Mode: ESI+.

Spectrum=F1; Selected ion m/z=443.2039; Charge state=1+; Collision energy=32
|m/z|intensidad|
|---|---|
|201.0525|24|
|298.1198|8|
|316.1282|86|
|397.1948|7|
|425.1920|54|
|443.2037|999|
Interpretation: Ion formula probably C23H32NaO7+. Eluted at 607 s.
Candidates for C23H32O7 [M+Na]+, with the chance of each: O=C(O)C1(CCCCCc2c(O)c(O)cc(O)c2CCCCC2(C(=O)O)CC2)CC1 7%; O=C(O)C1(CCCCCc2c(O)c(O)cc(CCCCC3(C(=O)O)CC3)c2O)CC1 7%; O=C(O)C1(CCCCCc2c(CCCCC3(C(=O)O)CC3)cc(O)c(O)c2O)CC1 7%; other 79%
Peak assignments: 443.2037 = C23H32NaO7+ (precursor); 316.1282 = C16H21NaO5+•; 201.0525 = C10H10NaO3+

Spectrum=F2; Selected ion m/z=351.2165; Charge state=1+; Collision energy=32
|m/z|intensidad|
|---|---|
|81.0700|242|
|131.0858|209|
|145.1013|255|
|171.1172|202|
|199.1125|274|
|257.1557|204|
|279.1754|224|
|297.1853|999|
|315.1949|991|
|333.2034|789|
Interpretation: C20H31O5+; most likely C20H30O5 as [M+H]+. No structure assigned. Eluted at 608 s.
Peak assignments: 315.1949 = C20H27O3+; 297.1853 = C20H25O2+; 279.1754 = C20H23O+; 171.1172 = C13H15+; 145.1013 = C11H13+; 131.0858 = C10H11+; 81.0700 = C6H9+

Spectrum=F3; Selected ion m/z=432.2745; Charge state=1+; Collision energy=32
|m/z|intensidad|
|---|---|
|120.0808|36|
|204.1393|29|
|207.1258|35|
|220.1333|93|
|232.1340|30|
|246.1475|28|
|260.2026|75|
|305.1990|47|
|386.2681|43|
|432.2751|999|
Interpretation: Ion formula probably C25H38NO5+. Eluted at 608 s.
Peak assignments: 432.2751 = C25H38NO5+ (precursor); 386.2681 = C24H36NO3+; 305.1990 = C18H27NO3+•; 232.1340 = C14H18NO2+; 220.1333 = C13H18NO2+; 207.1258 = C12H17NO2+•; 204.1393 = C13H18NO+; 120.0808 = C8H10N+

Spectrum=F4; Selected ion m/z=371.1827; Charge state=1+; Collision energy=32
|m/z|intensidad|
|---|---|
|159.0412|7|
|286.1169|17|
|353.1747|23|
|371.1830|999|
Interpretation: Ion formula C20H28NaO5+; adduct and structure open. Eluted at 608 s.
Peak assignments: 371.1830 = C20H28NaO5+ (precursor); 286.1169 = C15H19NaO4+•; 159.0412 = C8H8NaO2+

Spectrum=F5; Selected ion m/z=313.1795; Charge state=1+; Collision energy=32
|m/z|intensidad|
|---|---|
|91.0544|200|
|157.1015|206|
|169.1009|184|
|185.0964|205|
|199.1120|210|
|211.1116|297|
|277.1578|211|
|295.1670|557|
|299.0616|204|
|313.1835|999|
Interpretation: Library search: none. No formula scored well. Precursor loses 2 H2O to 277.1578. By mass alone: 169.1009 C13H13+, 157.1015 C12H13+, 91.0544 C7H7+. Possible markers: 91.0544 (benzyl or tropylium). Eluted at 609 s.

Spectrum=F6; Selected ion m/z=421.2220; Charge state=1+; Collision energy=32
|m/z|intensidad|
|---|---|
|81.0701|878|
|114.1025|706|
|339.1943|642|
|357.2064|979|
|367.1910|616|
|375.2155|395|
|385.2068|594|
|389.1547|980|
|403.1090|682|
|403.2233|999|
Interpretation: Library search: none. No formula scored well. Precursor loses 3 H2O to 367.1910, CH2O2 + H2O to 357.2064. By mass alone: 114.1025 C5H12N3+, 81.0701 C6H9+. Eluted at 609 s.

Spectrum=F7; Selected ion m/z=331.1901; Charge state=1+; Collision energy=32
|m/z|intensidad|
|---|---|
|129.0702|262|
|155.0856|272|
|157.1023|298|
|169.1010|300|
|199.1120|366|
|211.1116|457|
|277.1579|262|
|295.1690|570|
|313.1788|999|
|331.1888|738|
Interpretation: Ion formula C20H27O4+; adduct and structure open. Eluted at 610 s.
Peak assignments: 331.1888 = C20H27O4+ (precursor); 295.1690 = C20H23O2+; 277.1579 = C20H21O+; 211.1116 = C15H15O+; 199.1120 = C14H15O+; 169.1010 = C13H13+; 157.1023 = C12H13+; 155.0856 = C12H11+; 129.0702 = C10H9+

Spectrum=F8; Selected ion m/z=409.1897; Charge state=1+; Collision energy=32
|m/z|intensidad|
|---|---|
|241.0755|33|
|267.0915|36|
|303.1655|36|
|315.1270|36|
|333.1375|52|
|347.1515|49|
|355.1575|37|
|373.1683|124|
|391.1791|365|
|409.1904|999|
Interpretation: Reads as metal adduct ion. Eluted at 610 s.

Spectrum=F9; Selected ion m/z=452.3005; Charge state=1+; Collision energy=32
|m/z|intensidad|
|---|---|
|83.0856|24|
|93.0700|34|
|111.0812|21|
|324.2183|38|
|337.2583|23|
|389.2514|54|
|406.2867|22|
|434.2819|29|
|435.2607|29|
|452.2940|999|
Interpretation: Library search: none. No formula scored well. By mass alone: 93.0700 C7H9+, 83.0856 C6H11+. Eluted at 610 s.

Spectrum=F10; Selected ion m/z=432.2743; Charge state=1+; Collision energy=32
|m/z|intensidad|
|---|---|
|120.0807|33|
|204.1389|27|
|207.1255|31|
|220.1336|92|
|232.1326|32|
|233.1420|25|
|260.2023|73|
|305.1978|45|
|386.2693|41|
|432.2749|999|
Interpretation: Ion formula probably C25H38NO5+. Eluted at 611 s.
Peak assignments: 432.2749 = C25H38NO5+ (precursor); 386.2693 = C24H36NO3+; 305.1978 = C18H27NO3+•; 233.1420 = C14H19NO2+•; 232.1326 = C14H18NO2+; 220.1336 = C13H18NO2+; 207.1255 = C12H17NO2+•; 204.1389 = C13H18NO+; 120.0807 = C8H10N+

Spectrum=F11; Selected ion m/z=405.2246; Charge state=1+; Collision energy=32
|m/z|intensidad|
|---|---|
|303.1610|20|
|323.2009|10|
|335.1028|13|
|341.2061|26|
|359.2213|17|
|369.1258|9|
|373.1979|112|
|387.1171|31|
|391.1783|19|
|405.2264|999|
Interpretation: Ion formula probably C21H34NaO6+. Eluted at 611 s.

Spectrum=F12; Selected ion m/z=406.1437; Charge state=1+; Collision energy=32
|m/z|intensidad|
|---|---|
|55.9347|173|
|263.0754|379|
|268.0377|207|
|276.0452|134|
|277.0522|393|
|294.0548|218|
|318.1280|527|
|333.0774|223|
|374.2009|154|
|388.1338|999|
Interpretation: Reads as metal adduct ion. Eluted at 612 s.

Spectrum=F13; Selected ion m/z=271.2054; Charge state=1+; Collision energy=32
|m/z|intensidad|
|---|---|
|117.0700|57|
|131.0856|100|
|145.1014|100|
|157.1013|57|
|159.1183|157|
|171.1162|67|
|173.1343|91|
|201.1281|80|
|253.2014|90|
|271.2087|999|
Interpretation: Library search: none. No formula scored well. By mass alone: 157.1013 C12H13+, 145.1014 C11H13+, 131.0856 C10H11+, 117.0700 C9H9+. Eluted at 612 s.

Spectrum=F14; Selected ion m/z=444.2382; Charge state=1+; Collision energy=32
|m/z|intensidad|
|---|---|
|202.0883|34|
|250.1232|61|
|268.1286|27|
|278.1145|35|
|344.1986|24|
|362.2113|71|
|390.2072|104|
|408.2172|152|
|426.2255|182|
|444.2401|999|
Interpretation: Ion formula probably C25H34NO6+. Eluted at 613 s.
Peak assignments: 444.2401 = C25H34NO6+ (precursor); 408.2172 = C25H30NO4+; 390.2072 = C25H28NO3+; 362.2113 = C24H28NO2+; 344.1986 = C21H28O4+•; 278.1145 = C15H18O5+•; 250.1232 = C17H16NO+

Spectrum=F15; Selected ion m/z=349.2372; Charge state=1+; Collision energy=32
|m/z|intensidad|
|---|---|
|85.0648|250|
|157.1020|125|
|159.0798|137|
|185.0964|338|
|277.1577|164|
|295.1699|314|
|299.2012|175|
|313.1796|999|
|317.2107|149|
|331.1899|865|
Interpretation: Ion formula probably C21H33O4+. Some main peaks are unassigned, so the spectrum may be mixed. The spectrum may be mixed. Eluted at 613 s.

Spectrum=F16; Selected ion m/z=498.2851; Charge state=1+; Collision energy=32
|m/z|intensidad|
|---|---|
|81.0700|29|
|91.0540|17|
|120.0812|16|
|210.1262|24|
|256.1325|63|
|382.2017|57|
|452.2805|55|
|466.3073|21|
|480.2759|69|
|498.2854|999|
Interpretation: C29H40NO6+; most likely C29H39NO6 as [M+H]+. No structure assigned. Eluted at 613 s.
Peak assignments: 498.2854 = C29H40NO6+ (precursor); 480.2759 = C29H38NO5+; 452.2805 = C28H38NO4+; 382.2017 = C23H28NO4+; 256.1325 = C16H18NO2+; 210.1262 = C12H18O3+•; 120.0812 = C8H10N+; 91.0540 = C7H7+; 81.0700 = C6H9+

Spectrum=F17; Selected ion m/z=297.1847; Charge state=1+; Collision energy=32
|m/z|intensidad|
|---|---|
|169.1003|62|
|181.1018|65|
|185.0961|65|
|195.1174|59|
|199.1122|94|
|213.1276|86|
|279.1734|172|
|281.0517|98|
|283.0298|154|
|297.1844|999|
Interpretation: Ion formula probably C20H25O2+. Eluted at 613 s.
Peak assignments: 297.1844 = C20H25O2+ (precursor); 213.1276 = C15H17O+; 199.1122 = C14H15O+; 195.1174 = C15H15+; 185.0961 = C13H13O+; 181.1018 = C14H13+

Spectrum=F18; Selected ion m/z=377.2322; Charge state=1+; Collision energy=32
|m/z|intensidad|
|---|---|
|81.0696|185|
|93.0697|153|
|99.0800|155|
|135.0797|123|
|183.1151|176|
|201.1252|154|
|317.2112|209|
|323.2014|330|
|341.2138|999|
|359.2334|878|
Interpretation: Ion formula probably C22H33O5+. Eluted at 613 s.

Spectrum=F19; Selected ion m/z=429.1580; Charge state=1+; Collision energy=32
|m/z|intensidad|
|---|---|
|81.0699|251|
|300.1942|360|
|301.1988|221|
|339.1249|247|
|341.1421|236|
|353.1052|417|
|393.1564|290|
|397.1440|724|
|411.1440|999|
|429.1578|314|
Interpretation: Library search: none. No formula scored well. By mass alone: 81.0699 C6H9+. Eluted at 613 s.

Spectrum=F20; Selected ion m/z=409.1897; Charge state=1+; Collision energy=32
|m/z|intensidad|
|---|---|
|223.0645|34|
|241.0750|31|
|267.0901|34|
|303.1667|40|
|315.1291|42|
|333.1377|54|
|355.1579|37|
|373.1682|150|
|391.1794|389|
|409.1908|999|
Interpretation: Reads as metal adduct ion. Eluted at 614 s.

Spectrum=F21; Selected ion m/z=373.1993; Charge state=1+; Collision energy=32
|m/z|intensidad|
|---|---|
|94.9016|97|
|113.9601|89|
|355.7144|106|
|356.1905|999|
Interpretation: Ion formula C20H30NaO5+; adduct and structure open. This scan alone may not settle the call. Some main peaks are unassigned, so the spectrum may be mixed. Eluted at 614 s.

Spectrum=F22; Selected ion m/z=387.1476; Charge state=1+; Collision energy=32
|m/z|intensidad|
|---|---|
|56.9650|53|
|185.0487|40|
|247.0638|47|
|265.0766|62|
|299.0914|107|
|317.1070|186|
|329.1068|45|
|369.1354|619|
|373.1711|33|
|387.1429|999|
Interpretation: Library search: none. Tentative formulas, best first: C19H20FN4O4+ 0.36. Eluted at 614 s.

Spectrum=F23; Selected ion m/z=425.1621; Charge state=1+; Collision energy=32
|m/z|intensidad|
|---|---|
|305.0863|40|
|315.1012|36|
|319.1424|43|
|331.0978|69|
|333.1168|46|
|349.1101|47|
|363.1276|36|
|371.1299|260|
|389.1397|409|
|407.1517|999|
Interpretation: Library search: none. Tentative formulas, best first: C22H22FN4O4+ 0.18. Precursor loses H2O to 407.1517, 3 H2O to 371.1299. Eluted at 614 s.

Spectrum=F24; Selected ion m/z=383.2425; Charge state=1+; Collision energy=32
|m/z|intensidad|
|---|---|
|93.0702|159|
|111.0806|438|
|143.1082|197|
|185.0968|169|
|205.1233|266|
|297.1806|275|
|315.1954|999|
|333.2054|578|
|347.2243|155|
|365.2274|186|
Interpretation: C21H35O6+; most likely C21H34O6 as [M+H]+. No structure assigned. Eluted at 615 s.
Peak assignments: 333.2054 = C20H29O4+; 315.1954 = C20H27O3+; 205.1233 = C13H17O2+; 185.0968 = C13H13O+; 111.0806 = C7H11O+; 93.0702 = C7H9+

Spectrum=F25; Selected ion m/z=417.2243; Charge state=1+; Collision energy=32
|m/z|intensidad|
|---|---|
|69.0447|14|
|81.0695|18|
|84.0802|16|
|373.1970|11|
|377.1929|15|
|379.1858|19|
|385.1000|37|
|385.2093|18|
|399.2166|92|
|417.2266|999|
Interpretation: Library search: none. No formula scored well. By mass alone: 81.0695 C6H9+, 69.0447 C3H5N2+. Eluted at 615 s.

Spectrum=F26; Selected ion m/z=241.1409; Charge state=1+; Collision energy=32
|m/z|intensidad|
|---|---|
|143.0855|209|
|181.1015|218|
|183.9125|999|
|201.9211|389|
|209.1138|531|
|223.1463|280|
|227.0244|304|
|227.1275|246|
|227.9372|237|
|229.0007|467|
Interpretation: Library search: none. No formula scored well. Precursor loses CH4O to 209.1138. Eluted at 615 s.

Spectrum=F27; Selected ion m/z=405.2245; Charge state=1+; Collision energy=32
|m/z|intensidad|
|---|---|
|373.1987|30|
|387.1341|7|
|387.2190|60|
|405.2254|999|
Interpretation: Ion formula probably C21H34NaO6+. Eluted at 615 s.

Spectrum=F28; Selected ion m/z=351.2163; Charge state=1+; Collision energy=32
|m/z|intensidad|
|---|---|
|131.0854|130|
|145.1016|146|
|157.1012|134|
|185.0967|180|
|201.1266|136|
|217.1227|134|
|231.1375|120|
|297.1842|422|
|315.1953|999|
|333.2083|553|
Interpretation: C20H31O5+; most likely C20H30O5 as [M+H]+. No structure assigned. Eluted at 615 s.
Peak assignments: 315.1953 = C20H27O3+; 297.1842 = C20H25O2+; 231.1375 = C15H19O2+; 217.1227 = C14H17O2+; 201.1266 = C14H17O+; 185.0967 = C13H13O+; 157.1012 = C12H13+; 145.1016 = C11H13+; 131.0854 = C10H11+

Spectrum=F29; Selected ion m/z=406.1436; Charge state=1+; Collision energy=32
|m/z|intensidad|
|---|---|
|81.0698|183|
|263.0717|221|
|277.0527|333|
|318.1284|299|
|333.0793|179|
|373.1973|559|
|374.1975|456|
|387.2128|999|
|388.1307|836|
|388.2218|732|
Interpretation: Reads as iron adduct ion (FeC17H33NO4Cl+). The spectrum may be mixed. Eluted at 616 s.

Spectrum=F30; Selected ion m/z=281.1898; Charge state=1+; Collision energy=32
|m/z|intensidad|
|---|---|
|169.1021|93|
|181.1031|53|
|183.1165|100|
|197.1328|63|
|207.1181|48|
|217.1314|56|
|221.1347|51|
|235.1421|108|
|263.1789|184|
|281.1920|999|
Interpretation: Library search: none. No formula scored well. Precursor loses H2O to 263.1789. Eluted at 616 s.

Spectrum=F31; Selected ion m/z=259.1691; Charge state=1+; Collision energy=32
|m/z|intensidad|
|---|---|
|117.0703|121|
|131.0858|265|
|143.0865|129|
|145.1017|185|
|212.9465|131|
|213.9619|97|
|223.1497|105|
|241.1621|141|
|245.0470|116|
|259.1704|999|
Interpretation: Ion formula probably C17H23O2+. Eluted at 616 s.
Peak assignments: 259.1704 = C17H23O2+ (precursor); 145.1017 = C11H13+; 143.0865 = C11H11+; 131.0858 = C10H11+; 117.0703 = C9H9+

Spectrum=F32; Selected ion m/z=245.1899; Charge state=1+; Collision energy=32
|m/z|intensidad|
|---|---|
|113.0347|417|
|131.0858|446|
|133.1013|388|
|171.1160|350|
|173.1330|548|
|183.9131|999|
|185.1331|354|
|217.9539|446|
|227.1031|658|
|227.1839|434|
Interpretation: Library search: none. No formula scored well. By mass alone: 173.1330 C13H17+, 133.1013 C10H13+, 131.0858 C10H11+. Eluted at 616 s.

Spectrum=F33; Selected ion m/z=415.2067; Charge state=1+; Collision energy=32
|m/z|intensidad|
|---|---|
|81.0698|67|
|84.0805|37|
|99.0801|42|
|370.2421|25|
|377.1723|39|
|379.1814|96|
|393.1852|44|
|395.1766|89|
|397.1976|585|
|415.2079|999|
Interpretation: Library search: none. No formula scored well. Precursor loses H2O to 397.1976. By mass alone: 84.0805 C5H10N+, 81.0698 C6H9+. Eluted at 616 s.

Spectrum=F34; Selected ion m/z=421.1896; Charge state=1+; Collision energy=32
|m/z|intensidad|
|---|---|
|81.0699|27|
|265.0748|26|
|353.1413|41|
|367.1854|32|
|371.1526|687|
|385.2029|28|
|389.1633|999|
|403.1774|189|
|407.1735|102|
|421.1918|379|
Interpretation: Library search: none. Tentative formulas, best first: C21H30N2O5P+ 0.54. Top candidate: [M+H]+ of C21H29N2O5P. Under C21H30N2O5P+: fragments: 407.1735 C20H28N2O5P+, 403.1774 C21H28N2O4P+, 389.1633 C20H26N2O4P+, 371.1526 C20H24N2O3P+. Precursor loses CH4O to 389.1633. Eluted at 616 s.

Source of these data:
Organism: Homo sapiens
Instrument: Thermo Q Exactive HF-X Orbitrap
This injection: clinical group: low semen quality; material: seminal plasma; birth outcome: Not-live birth; seminal quality: LSQ; chromatography: Reversed phase; Acquity UPLC HSS T3 C18 (100 x 2.1mm, 1.8um)
Data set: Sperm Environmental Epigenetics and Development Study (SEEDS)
